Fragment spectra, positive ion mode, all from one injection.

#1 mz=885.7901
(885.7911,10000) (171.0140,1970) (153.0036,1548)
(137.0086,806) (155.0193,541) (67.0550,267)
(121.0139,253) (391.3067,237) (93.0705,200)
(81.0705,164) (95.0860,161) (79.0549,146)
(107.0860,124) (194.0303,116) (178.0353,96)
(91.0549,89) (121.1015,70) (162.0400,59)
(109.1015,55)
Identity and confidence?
By mass alone: 107.0860 C8H11+, 95.0860 C7H11+, 93.0705 C7H9+, 81.0705 C6H9+, 79.0549 C6H7+, 67.0550 C5H7+. RT 970 s.

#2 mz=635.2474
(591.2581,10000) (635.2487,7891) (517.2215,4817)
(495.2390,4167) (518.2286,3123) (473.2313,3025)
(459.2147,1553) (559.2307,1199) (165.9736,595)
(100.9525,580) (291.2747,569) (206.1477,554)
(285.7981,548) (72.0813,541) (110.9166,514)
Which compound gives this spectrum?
Neutral losses: CO2 to 591.2581. By mass alone: 72.0813 C4H10N+. RT 976 s.

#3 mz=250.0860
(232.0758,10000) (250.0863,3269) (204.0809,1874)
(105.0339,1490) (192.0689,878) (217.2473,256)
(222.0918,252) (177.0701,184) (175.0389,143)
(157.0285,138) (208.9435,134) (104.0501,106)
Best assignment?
Tentatively 2-Cyano-3,3-diphenylacrylic acid, N#CC(C(=O)O)=C(c1ccccc1)c1ccccc1 (C16H11NO2, [M+H]+). RT 989 s.
Chance of each structure for C16H11NO2 [M+H]+: 2-Cyano-3,3-diphenylacrylic acid, N#CC(C(=O)O)=C(c1ccccc1)c1ccccc1 (0.67); something else (0.33)
Assigned peaks: m/z 250.0863 precursor; m/z 232.0758 C16H10NO+ loss of H2O; m/z 204.0809 C15H10N+ loss of CH2O2; m/z 105.0339 C7H5O+

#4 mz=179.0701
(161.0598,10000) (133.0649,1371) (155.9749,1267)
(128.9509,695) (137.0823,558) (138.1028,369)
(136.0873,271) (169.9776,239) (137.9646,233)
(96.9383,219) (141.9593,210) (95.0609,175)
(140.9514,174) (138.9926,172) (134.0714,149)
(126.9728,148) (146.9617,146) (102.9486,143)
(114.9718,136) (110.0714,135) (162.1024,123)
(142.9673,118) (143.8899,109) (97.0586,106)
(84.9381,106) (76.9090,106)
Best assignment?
Likely formula C10H10O3 ([M+H]+, ion C10H11O3+). This scan alone may not settle the call. RT 993 s.
Chance of each structure for C10H10O3 [M+H]+: Mellein, CC1Cc2cccc(O)c2C(=O)O1 (0.12); 4-Methoxycinnamic acid, COc1ccc(C=CC(=O)O)cc1 (0.05); something else (0.83)
Assigned peaks: m/z 161.0598 C10H9O2+ loss of H2O; m/z 133.0649 C9H9O+ loss of CH2O2

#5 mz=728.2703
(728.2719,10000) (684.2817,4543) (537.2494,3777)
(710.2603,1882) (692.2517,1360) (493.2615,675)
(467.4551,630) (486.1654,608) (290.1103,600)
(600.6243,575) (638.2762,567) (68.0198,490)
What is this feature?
Tentative formulas, best first: C40H42NO12+ (75% of fragment height). Top candidate: [M+H]+ of C40H41NO12. If C40H42NO12+: fragments: 710.2603 C40H40NO11+, 692.2517 C40H38NO10+, 684.2817 C39H42NO10+, 638.2762 C38H40NO8+, 537.2494 C31H37O8+, 493.2615 C30H37O6+. Neutral losses: H2O to 710.2603, 2 H2O to 692.2517, CO2 to 684.2817. RT 1001 s.

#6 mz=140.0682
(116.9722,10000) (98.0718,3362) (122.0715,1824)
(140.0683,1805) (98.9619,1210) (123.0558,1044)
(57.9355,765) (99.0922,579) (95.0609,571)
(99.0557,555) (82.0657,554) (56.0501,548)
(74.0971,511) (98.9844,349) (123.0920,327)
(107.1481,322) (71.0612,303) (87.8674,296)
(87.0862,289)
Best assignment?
By mass alone: 99.0557 C4H7N2O+, 98.0718 C4H8N3+, 95.0609 C5H7N2+, 56.0501 C3H6N+. RT 1015 s.

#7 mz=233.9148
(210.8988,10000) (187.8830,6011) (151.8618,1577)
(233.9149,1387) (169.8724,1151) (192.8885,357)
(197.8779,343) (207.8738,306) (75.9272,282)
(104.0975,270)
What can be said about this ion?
Likely inorganic or metal-containing ion. RT 1023 s.

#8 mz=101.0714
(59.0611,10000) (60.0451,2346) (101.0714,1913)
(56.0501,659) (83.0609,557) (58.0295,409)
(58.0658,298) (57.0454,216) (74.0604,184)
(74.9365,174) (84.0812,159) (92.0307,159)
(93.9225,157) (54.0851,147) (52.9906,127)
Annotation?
Likely formula C4H8N2O ([M+H]+, ion C4H9N2O+). RT 1036 s.
Assigned peaks: m/z 101.0714 precursor; m/z 83.0609 C4H7N2+ loss of H2O; m/z 60.0451 C2H6NO+ loss of C2H3N; m/z 59.0611 C2H7N2+ loss of C2H2O; m/z 58.0295 C2H4NO+ loss of C2H5N; m/z 56.0501 C3H6N+ loss of CH3NO

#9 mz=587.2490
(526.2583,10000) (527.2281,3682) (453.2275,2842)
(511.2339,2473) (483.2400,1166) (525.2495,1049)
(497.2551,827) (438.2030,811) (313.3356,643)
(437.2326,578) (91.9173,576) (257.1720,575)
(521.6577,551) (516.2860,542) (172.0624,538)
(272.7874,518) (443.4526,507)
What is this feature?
Neutral losses: C2H4O2 to 527.2281. By mass alone: 172.0624 C8H6N5+. RT 1040 s.

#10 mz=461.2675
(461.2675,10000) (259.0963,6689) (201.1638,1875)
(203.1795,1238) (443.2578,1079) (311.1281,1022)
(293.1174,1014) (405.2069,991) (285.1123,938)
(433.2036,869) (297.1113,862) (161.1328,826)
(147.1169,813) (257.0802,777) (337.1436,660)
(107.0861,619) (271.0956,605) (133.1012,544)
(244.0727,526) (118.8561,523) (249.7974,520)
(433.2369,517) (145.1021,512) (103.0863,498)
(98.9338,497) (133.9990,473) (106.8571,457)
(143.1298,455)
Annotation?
Tentative formulas, best first: C22H41N2O6S+ (84% of fragment height). Neutral losses: H2O to 443.2578, C4H8 to 405.2069. By mass alone: 161.1328 C12H17+, 147.1169 C11H15+, 145.1021 C11H13+, 143.1298 C6H15N4+, 133.1012 C10H13+, 107.0861 C8H11+, 103.0863 C4H11N2O+. RT 1041 s.

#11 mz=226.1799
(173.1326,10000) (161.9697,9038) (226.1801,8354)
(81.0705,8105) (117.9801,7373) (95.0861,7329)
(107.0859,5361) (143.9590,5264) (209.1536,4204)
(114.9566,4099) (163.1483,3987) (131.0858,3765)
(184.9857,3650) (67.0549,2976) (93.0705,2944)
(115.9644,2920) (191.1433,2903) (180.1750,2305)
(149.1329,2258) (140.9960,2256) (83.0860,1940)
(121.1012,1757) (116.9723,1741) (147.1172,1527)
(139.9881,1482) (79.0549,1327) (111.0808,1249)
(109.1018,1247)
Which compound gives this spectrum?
Likely formula C13H23NO2 ([M+H]+, ion C13H24NO2+). RT 1066 s.
Assigned peaks: m/z 226.1801 precursor; m/z 209.1536 C13H21O2+ loss of NH3; m/z 191.1433 C13H19O+ loss of H2O + NH3; m/z 180.1750 C12H22N+ loss of CH2O2; m/z 173.1326 C13H17+ loss of 2 H2O + NH3; m/z 163.1483 C12H19+ loss of CH5NO2; m/z 149.1329 C11H17+ loss of C2H7NO2; m/z 147.1172 C11H15+ loss of C2H9NO2; m/z 131.0858 C10H11+ loss of C3H13NO2; m/z 121.1012 C9H13+; m/z 111.0808 C7H11O+; m/z 109.1018 C8H13+; m/z 107.0859 C8H11+; m/z 95.0861 C7H11+; m/z 93.0705 C7H9+; m/z 83.0860 C6H11+; m/z 81.0705 C6H9+; m/z 79.0549 C6H7+; m/z 67.0549 C5H7+

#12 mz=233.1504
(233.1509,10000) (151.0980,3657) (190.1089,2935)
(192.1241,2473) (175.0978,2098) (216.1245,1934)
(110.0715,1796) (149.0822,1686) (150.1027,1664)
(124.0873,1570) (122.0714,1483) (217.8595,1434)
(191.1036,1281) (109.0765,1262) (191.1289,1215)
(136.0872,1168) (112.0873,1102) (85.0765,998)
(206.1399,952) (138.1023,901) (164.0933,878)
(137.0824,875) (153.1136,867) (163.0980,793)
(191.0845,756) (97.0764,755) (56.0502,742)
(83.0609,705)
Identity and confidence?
Ion formula probably C11H17N6+. Another ion of the same compound would help confirm this. RT 1089 s.
Assigned peaks: m/z 233.1509 precursor; m/z 216.1245 C11H14N5+ loss of NH3; m/z 206.1399 C10H16N5+ loss of HCN; m/z 192.1241 C9H14N5+ loss of C2H3N; m/z 191.1289 C10H15N4+ loss of CH2N2; m/z 191.1036 C8H11N6+ loss of C3H6; m/z 190.1089 C9H12N5+ loss of C2H5N; m/z 175.0978 C9H11N4+ loss of C2H6N2; m/z 164.0933 C7H10N5+ loss of C4H7N; m/z 163.0980 C8H11N4+ loss of C3H6N2; m/z 153.1136 C7H13N4+ loss of C4H4N2; m/z 151.0980 C7H11N4+ loss of C4H6N2; m/z 150.1027 C8H12N3+ loss of C3H5N3; m/z 149.0822 C7H9N4+ loss of C4H8N2; m/z 138.1023 C7H12N3+ loss of C4H5N3; m/z 137.0824 C6H9N4+ loss of C5H8N2; m/z 136.0872 C7H10N3+ loss of C4H7N3; m/z 124.0873 C6H10N3+; m/z 122.0714 C6H8N3+; m/z 112.0873 C5H10N3+; m/z 110.0715 C5H8N3+; m/z 109.0765 C6H9N2+; m/z 97.0764 C5H9N2+; m/z 85.0765 C4H9N2+; m/z 83.0609 C4H7N2+; m/z 56.0502 C3H6N+

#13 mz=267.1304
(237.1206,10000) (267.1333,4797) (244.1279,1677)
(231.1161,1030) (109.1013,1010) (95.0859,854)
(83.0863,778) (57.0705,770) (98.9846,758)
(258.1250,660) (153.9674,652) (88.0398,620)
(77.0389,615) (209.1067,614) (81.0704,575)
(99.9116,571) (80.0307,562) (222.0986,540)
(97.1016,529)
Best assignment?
Neutral losses: CH2O to 237.1206. By mass alone: 109.1013 C8H13+, 97.1016 C7H13+, 95.0859 C7H11+, 88.0398 C3H6NO2+, 83.0863 C6H11+, 81.0704 C6H9+, 57.0705 C4H9+. RT 1097 s.

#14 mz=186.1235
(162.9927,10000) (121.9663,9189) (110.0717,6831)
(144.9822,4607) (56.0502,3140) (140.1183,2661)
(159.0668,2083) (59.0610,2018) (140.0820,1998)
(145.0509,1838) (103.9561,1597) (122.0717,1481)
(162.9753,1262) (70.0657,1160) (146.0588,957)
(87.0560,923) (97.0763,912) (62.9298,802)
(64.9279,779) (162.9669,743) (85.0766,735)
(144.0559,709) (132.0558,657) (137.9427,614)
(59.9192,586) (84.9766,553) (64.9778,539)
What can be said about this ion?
Ion formula probably C8H16N3O2+. RT 1097 s.

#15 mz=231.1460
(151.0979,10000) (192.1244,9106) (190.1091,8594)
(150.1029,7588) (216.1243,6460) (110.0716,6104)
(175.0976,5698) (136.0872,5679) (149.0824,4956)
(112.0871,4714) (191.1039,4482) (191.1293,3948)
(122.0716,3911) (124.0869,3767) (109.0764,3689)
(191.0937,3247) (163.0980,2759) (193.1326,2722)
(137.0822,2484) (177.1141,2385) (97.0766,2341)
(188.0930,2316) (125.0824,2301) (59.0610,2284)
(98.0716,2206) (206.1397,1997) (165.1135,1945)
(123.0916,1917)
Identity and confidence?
Neutral losses: 3 H2O to 177.1141. By mass alone: 125.0824 C5H9N4+, 124.0869 C6H10N3+, 123.0916 C7H11N2+, 112.0871 C5H10N3+, 110.0716 C5H8N3+, 109.0764 C6H9N2+, 98.0716 C4H8N3+, 97.0766 C5H9N2+, 59.0610 C2H7N2+. Possible markers: 110.0716 (histidine immonium). RT 1109 s.

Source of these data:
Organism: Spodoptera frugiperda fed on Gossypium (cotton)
Instrument: Q Exactive
Preparation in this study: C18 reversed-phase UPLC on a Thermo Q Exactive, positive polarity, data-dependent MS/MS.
Run details: method: C18 reversed phase UPLC, positive mode, Q Exactive; material: larval midgut content
Data set: Massive Cotton pos gutcontent faeces
